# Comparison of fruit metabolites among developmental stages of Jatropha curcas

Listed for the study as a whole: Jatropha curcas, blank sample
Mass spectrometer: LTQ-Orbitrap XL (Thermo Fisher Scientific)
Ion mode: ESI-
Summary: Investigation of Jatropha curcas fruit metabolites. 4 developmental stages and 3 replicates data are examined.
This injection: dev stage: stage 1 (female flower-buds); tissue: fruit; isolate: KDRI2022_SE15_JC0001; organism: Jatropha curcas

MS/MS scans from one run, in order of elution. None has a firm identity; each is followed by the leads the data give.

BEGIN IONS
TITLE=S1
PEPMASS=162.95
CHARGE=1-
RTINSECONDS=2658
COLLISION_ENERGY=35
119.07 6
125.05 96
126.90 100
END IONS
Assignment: Best ion formula, uncertain: C6H3Cl2O-. The selected precursor is its M+2 isotope peak.

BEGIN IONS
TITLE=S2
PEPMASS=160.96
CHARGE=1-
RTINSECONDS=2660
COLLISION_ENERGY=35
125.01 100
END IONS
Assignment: Composition C6H3Cl2O-; not identified further. This scan alone may not settle the call.

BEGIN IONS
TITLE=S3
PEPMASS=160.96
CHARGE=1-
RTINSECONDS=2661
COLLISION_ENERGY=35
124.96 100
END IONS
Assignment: Best ion formula, uncertain: C6H3Cl2O-. Possibly formed in the source.

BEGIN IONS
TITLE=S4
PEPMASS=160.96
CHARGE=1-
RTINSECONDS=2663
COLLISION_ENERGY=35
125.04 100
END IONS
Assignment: Best ion formula, uncertain: C6H3Cl2O-. Possibly formed in the source.

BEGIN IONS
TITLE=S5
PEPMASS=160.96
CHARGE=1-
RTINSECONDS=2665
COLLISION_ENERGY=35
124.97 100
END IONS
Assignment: Best ion formula, uncertain: C6H3Cl2O-. This scan alone may not settle the call.

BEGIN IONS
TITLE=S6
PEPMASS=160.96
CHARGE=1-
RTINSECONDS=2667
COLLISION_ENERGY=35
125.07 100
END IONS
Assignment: Best ion formula, uncertain: C6H3Cl2O-. This scan alone may not settle the call.

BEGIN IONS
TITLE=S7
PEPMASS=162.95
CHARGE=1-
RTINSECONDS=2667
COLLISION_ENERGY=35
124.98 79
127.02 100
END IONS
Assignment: Best ion formula, uncertain: C6H3Cl2O-. The selected precursor is its M+2 isotope peak.

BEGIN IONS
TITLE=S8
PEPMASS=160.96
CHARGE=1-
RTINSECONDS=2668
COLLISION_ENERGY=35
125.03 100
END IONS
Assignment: Best ion formula, uncertain: C6H3Cl2O-. This scan alone may not settle the call.

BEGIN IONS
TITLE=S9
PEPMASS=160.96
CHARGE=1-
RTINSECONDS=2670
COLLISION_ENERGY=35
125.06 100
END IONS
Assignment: Best ion formula, uncertain: C6H3Cl2O-. This scan alone may not settle the call.

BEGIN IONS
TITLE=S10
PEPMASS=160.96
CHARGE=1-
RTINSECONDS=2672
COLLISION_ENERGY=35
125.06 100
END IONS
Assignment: Best ion formula, uncertain: C6H3Cl2O-. This scan alone may not settle the call.

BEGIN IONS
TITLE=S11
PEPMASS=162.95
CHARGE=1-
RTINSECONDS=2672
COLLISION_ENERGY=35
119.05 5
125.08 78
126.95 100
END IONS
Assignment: Best ion formula, uncertain: C6H3Cl2O-. The selected precursor is its M+2 isotope peak.

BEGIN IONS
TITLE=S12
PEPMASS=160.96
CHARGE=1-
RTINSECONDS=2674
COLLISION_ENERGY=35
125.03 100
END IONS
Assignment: Best ion formula, uncertain: C6H3Cl2O-. This scan alone may not settle the call.

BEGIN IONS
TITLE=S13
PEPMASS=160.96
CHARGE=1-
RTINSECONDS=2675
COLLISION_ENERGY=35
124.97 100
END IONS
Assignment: Best ion formula, uncertain: C6H3Cl2O-. This scan alone may not settle the call.

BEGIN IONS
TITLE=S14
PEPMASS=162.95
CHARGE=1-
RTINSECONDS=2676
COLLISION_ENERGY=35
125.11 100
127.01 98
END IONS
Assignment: Best ion formula, uncertain: C6H3Cl2O-. The selected precursor is its M+2 isotope peak.

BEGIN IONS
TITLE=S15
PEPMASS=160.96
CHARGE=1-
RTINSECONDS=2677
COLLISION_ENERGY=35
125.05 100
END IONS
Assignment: Best ion formula, uncertain: C6H3Cl2O-. This scan alone may not settle the call.

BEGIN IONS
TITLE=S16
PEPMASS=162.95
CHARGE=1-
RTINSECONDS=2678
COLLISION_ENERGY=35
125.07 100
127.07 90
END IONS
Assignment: Best ion formula, uncertain: C6H3Cl2O-. The selected precursor is its M+2 isotope peak.

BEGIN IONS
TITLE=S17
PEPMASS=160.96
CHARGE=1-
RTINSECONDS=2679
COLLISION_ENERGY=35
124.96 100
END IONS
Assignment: Composition C6H3Cl2O-; not identified further. This scan alone may not settle the call.

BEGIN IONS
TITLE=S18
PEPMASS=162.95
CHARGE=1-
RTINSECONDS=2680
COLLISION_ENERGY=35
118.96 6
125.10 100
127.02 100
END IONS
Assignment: Best ion formula, uncertain: C6H3Cl2O-. The selected precursor is its M+2 isotope peak.

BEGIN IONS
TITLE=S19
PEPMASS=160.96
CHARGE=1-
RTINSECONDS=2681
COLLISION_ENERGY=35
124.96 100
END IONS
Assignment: Composition C6H3Cl2O-; not identified further. This scan alone may not settle the call.

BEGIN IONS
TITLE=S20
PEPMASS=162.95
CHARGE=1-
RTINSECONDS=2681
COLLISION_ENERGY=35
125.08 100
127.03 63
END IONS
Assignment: Best ion formula, uncertain: C6H3Cl2O-. The selected precursor is its M+2 isotope peak.

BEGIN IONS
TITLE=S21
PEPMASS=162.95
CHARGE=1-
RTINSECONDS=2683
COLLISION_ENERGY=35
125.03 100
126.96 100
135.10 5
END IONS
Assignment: Best ion formula, uncertain: C6H3Cl2O-. The selected precursor is its M+2 isotope peak.

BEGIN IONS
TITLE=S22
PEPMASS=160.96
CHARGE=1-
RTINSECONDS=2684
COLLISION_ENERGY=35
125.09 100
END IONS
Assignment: Composition C6H3Cl2O-; not identified further. This scan alone may not settle the call.
